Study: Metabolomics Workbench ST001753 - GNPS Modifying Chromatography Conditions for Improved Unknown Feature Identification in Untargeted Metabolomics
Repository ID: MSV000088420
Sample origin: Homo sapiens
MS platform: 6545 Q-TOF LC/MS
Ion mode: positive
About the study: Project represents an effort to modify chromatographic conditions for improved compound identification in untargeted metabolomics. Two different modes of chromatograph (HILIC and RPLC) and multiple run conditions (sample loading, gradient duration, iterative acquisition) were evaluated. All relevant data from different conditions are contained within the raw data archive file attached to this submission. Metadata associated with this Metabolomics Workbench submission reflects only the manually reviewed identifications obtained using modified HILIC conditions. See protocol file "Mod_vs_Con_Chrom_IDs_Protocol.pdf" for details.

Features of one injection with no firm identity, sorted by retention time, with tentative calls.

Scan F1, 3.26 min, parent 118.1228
42.035,5 "C2H4N+ (C4H12O lost)";
44.050,86 "C2H6N+ (C4H10O lost)";
45.034,38 "C2H5O+ (C4H11N lost)";
46.065,4 "C2H8N+ (C4H8O lost)";
46.987,3;
58.066,76 "C3H8N+ (C3H8O lost)";
59.073,100;
72.081,62 "C4H10N+ (C2H6O lost)";
72.937,7;
73.938,3;
74.097,29 "C4H12N+ (C2H4O lost)";
76.931,8;
100.112,33 "C6H14N+ (H2O lost)";
118.123,17 "C6H16NO+ precursor"
Likely N,N-Diethylethanolamine, CCN(CC)CCO (C6H15NO, [M+H]+). Likely class: Organonitrogen compounds. Confidence 0.80.
Candidates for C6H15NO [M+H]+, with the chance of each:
0.80 N,N-Diethylethanolamine, CCN(CC)CCO
0.20 something else

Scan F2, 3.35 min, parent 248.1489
43.018,7 "C2H3O+";
85.029,17 "C4H5O2+ (C7H17NO3 lost)";
86.096,34 "C5H12N+ (C6H10O5 lost)";
86.989,5;
98.098,29;
99.044,6 "C5H7O2+ (C6H15NO3 lost)";
100.022,15;
110.098,7;
112.111,7 "C7H14N+ (C4H8O5 lost)";
127.038,5 "C6H7O3+ (C5H15NO2 lost)";
128.106,15 "C7H14NO+ (C4H8O4 lost)";
158.116,9;
203.047,14;
230.138,100 "C11H20NO4+ (H2O lost)"
Ion C11H22NO5+, likely [M+H]+ of C11H21NO5; structure open. Confidence 0.77.
Candidates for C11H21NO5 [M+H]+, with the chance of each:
0.40 OCC1OC(O)(CN2CCCCC2)C(O)C1O
0.04 2-(hydroxymethyl)-6-piperidin-1-yloxane-3,4,5-triol, OCC1OC(N2CCCCC2)C(O)C(O)C1O
0.03 5-[(1R)-1-hydroxy-2-piperidin-1-ylethyl]oxolane-2,3,4-triol, OC(CN1CCCCC1)C1OC(O)C(O)C1O
0.53 something else

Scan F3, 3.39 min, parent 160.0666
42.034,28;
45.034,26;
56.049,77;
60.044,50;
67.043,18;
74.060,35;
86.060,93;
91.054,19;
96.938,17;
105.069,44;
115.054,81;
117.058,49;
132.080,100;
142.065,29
Low-mass fragments fit 86.060 C4H8NO+. Formula: undetermined. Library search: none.

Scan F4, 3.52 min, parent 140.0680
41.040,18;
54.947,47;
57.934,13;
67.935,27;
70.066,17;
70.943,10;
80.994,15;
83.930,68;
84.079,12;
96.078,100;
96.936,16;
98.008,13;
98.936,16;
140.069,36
Ion formula probably C5H11NNaO2+. This spectrum alone may not be enough to confirm it. Some main peaks are unassigned, so the spectrum may be mixed.

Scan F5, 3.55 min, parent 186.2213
41.039,21 "C3H5+ (C9H23N lost)";
44.992,3;
57.070,29 "C4H9+ (C8H19N lost)";
65.982,3;
68.050,3;
70.957,3;
73.957,3;
74.097,16 "C4H12N+ (C8H16 lost)";
78.998,3;
83.984,5;
123.009,3;
130.157,34;
154.979,5;
186.220,100 "C12H28N+ precursor"
Ion formula probably C12H28N+. This spectrum alone may not be enough to confirm it. Confidence 0.68.

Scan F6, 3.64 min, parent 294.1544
84.080,39 "C5H10N+";
86.097,86 "C5H12N+";
88.040,70 "C3H6NO2+";
97.029,35 "C5H5O2+ (C7H19NO5 lost)";
132.065,72 "C5H10NO3+ (C7H14O4 lost)";
132.101,59 "C6H14NO2+ (C6H10O5 lost)";
133.069,84;
144.101,38 "C7H14NO2+ (C5H10O5 lost)";
160.060,36 "C6H10NO4+ (C6H14O3 lost)";
161.064,100;
212.124,52;
230.137,97 "C11H20NO4+ (CH2O2 + H2O lost)";
258.132,60 "C12H20NO5+ (2 H2O lost)";
276.141,72
Composition C12H24NO7+; not identified further. Confidence 1.00.

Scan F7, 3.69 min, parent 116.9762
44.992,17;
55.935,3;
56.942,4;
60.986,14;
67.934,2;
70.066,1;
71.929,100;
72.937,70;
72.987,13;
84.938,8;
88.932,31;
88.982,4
Reads as inorganic or metal-containing ion. Confidence 0.80.

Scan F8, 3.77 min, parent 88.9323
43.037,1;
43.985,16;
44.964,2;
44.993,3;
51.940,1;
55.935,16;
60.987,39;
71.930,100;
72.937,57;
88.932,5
Reads as inorganic or metal-containing ion. Confidence 0.80.

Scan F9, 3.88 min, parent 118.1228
44.050,100 "C2H6N+ (C4H10O lost)";
45.034,46 "C2H5O+ (C4H11N lost)";
46.066,5 "C2H8N+ (C4H8O lost)";
58.065,76 "C3H8N+ (C3H8O lost)";
58.996,7;
59.074,89;
65.039,11;
71.930,7;
72.081,51 "C4H10N+ (C2H6O lost)";
72.937,11;
74.097,31 "C4H12N+ (C2H4O lost)";
91.055,85;
100.112,57 "C6H14N+ (H2O lost)";
118.122,34 "C6H16NO+ precursor"
Likely N,N-Diethylethanolamine, CCN(CC)CCO (C6H15NO, [M+H]+). Likely class: Organonitrogen compounds. Confidence 0.78.
Candidates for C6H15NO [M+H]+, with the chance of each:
0.78 N,N-Diethylethanolamine, CCN(CC)CCO
0.22 something else

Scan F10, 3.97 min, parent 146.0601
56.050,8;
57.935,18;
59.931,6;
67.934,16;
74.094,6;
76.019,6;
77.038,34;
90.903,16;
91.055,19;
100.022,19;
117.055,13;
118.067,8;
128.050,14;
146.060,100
Composition C9H8NO+; not identified further.

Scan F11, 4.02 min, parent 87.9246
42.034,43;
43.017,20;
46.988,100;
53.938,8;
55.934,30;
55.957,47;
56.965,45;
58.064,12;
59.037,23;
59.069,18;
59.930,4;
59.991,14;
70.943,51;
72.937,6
Reads as inorganic or metal-containing ion. Confidence 0.80.

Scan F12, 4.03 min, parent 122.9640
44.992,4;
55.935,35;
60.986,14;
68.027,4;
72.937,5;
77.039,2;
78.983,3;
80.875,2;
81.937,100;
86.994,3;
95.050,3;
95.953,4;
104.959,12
Reads as inorganic or metal-containing ion. Confidence 0.80.

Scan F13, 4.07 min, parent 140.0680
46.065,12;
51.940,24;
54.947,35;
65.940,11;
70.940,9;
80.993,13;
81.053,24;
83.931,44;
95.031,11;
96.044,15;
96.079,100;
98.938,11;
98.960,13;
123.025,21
Ion formula probably C5H11NNaO2+. This spectrum alone may not be enough to confirm it. Some main peaks are unassigned, so the spectrum may be mixed.

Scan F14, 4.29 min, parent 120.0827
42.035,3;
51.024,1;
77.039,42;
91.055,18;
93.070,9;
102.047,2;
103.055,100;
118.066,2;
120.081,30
Precursor loses NH3 to 103.055. Low-mass fragments fit 103.055 C8H7+, 93.070 C7H9+, 91.055 C7H7+, 77.039 C6H5+. Formula: undetermined. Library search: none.

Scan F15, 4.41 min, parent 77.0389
46.987,13;
50.015,20;
51.023,100 "C4H3+ (C2H2 lost)";
51.381,1;
55.955,2
Ion formula probably C6H5+. May be an in-source fragment. Confidence 0.81.

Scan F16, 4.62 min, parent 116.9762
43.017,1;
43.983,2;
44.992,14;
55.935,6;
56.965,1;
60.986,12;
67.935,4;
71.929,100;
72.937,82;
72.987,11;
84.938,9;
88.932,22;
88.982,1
Reads as inorganic or metal-containing ion. Confidence 0.80.

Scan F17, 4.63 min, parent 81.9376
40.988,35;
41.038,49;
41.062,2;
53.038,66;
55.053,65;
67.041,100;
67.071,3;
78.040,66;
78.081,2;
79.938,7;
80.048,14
Formula: undetermined. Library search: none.

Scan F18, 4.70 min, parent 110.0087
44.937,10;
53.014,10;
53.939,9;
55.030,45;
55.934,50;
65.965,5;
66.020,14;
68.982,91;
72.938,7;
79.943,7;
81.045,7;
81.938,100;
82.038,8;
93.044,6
Reads as inorganic or metal-containing ion. Confidence 0.80.

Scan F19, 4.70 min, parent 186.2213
41.039,19 "C3H5+ (C9H23N lost)";
57.070,27 "C4H9+ (C8H19N lost)";
70.067,7;
70.940,6;
74.097,17 "C4H12N+ (C8H16 lost)";
96.043,2;
96.955,3;
108.973,2;
130.159,43 "C8H20N+ (C4H8 lost)";
142.073,3;
154.974,2;
168.082,5;
168.876,3;
186.221,100 "C12H28N+ precursor"
Ion formula probably C12H28N+. This spectrum alone may not be enough to confirm it. Confidence 0.58.

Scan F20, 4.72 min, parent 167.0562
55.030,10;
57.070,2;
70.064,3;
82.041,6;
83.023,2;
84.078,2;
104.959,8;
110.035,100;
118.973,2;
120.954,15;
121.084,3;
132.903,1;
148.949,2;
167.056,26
Low-mass fragments fit 55.030 C2H3N2+. Formula candidates: C6H7N4O2+ 0.43. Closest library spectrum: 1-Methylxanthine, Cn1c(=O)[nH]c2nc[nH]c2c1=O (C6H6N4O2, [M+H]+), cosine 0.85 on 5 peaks; too weak to name it.

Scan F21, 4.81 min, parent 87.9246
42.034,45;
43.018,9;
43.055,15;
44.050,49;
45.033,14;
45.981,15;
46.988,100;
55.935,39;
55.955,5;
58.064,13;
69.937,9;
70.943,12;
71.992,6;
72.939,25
Reads as inorganic or metal-containing ion. Confidence 0.80.

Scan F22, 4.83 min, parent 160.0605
42.034,23 "C2H4N+ (C4H6O4 lost)";
51.940,16;
56.050,100 "C3H6N+ (C3H4O4 lost)";
58.028,13 "C2H4NO+ (C4H6O3 lost)";
60.044,52 "C2H6NO+ (C4H4O3 lost)";
74.061,14 "C3H8NO+ (C3H2O3 lost)";
79.986,10;
84.928,11;
86.060,22 "C4H8NO+ (C2H2O3 lost)";
100.956,20;
102.055,24 "C4H8NO2+ (C2H2O2 lost)";
104.069,15;
128.907,8;
132.065,16 "C5H10NO3+ (CO lost)"
Ion C6H10NO4+, likely [M+H]+ of C6H9NO4; structure open. Confidence 0.89.
Candidates, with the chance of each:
0.16 2-(2-oxomorpholin-4-yl)acetic acid, O=C(O)CN1CCOC(=O)C1 as [M+H]+
0.16 N-(2-hydroxyethyl)iminodiacetic acid, O=C(O)CN(CCO)CC(=O)O as [M+H-H2O]+
0.07 4-(2-hydroxyethyl)morpholine-2,5-dione, O=C1CN(CCO)C(=O)CO1 as [M+H]+
0.61 something else

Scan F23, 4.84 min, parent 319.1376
130.065,10 "C9H8N+ (C6H11N3O4 lost)";
132.080,10 "C9H10N+ (C6H9N3O4 lost)";
142.065,8 "C10H8N+ (C5H11N3O4 lost)";
144.082,10 "C10H10N+ (C5H9N3O4 lost)";
154.029,4;
159.041,5;
159.091,100 "C10H11N2+ (C5H8N2O4 lost)";
170.059,46;
185.891,4;
187.084,11;
188.066,5 "C6H10N3O4+ (C9H9N lost)";
285.088,4;
302.111,10 "C15H16N3O4+ (NH3 lost)";
303.118,3
Likely Trp-Asn, NC(=O)CC(NC(=O)C(N)Cc1c[nH]c2ccccc12)C(=O)O or a close isomer (C15H18N4O4, [M+H]+). Confidence 0.76.
Candidates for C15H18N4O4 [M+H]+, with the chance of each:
0.76 Trp-Asn, NC(=O)CC(NC(=O)C(N)Cc1c[nH]c2ccccc12)C(=O)O
0.24 something else

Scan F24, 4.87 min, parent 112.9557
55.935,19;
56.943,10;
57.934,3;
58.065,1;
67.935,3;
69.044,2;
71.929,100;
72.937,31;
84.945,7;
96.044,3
Reads as inorganic or metal-containing ion. Confidence 0.80.

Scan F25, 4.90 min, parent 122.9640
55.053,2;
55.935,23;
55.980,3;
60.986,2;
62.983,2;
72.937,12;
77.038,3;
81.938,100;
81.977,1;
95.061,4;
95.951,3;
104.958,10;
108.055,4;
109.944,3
Reads as inorganic or metal-containing ion. Confidence 0.80.

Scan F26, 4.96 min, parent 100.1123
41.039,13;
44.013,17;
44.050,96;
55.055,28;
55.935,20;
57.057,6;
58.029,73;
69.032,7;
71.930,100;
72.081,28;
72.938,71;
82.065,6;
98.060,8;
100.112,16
Ion C6H14N+, likely [M+H]+ of C6H13N; structure open. Some main peaks are unassigned, so the spectrum may be mixed.

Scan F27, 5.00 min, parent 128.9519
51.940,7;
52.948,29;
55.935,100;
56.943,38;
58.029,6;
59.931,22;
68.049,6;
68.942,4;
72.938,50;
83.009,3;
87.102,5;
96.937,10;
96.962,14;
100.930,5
Reads as inorganic or metal-containing ion. Confidence 0.80.

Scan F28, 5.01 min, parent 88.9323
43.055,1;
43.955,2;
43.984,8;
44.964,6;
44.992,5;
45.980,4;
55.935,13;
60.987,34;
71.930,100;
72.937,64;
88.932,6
Reads as inorganic or metal-containing ion. Confidence 0.80.

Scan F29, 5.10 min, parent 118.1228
44.050,79 "C2H6N+ (C4H10O lost)";
44.992,3;
45.034,37 "C2H5O+ (C4H11N lost)";
46.065,8 "C2H8N+ (C4H8O lost)";
58.065,82 "C3H8N+ (C3H8O lost)";
59.073,100;
71.930,9;
72.081,65 "C4H10N+ (C2H6O lost)";
72.936,8;
73.937,3;
74.096,23 "C4H12N+ (C2H4O lost)";
89.939,3;
100.112,41 "C6H14N+ (H2O lost)";
118.122,26 "C6H16NO+ precursor"
Likely N,N-Diethylethanolamine, CCN(CC)CCO (C6H15NO, [M+H]+). Likely class: Organonitrogen compounds. Confidence 0.80.
Candidates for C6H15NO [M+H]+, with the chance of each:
0.80 N,N-Diethylethanolamine, CCN(CC)CCO
0.20 something else
